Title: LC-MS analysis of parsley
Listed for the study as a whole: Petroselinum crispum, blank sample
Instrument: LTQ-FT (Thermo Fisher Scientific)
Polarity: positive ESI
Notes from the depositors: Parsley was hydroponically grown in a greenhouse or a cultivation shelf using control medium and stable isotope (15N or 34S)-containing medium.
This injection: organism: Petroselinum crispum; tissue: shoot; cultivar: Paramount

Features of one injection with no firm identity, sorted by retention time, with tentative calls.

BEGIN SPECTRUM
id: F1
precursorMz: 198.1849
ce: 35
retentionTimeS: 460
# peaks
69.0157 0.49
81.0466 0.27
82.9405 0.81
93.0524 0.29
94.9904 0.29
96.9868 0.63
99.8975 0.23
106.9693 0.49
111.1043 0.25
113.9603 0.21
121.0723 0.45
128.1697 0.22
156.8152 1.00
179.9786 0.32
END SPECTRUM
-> Tentative composition C12H24NO+. A better scan would help confirm this. Much of the strong signal is not assigned to this ion. The spectrum may be mixed.

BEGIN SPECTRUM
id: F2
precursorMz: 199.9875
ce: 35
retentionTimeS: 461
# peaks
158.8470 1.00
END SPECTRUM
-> Reads as inorganic or metal-containing ion. A better scan would help confirm this. Estimated probability 0.78.

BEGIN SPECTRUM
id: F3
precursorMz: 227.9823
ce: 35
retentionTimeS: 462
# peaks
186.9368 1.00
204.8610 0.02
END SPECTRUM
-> Reads as inorganic or metal-containing ion. A better scan would help confirm this. Estimated probability 0.78.

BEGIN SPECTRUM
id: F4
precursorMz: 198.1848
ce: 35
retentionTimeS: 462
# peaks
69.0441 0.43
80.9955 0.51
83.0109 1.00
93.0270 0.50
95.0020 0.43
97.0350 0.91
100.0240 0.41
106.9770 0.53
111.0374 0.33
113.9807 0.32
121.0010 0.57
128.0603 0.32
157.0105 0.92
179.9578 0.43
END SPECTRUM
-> Tentative composition C12H24NO+. A better scan would help confirm this. Much of the strong signal is not assigned to this ion.

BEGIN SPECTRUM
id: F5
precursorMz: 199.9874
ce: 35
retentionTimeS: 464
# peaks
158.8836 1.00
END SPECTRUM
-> Reads as inorganic or metal-containing ion. A better scan would help confirm this. Estimated probability 0.78.

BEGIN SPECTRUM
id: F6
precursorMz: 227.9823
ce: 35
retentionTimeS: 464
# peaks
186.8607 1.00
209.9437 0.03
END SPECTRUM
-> Reads as inorganic or metal-containing ion. A better scan would help confirm this. Estimated probability 0.78.

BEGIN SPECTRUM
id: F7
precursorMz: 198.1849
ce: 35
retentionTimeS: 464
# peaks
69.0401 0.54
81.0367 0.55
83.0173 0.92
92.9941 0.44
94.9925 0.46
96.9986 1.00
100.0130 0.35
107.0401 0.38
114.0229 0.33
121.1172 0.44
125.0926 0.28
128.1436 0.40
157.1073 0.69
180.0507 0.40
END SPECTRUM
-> Tentative composition C12H24NO+. A better scan would help confirm this. Much of the strong signal is not assigned to this ion.

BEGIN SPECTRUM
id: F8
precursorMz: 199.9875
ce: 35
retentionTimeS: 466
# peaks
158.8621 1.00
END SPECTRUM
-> Reads as inorganic or metal-containing ion. A better scan would help confirm this. Estimated probability 0.78.
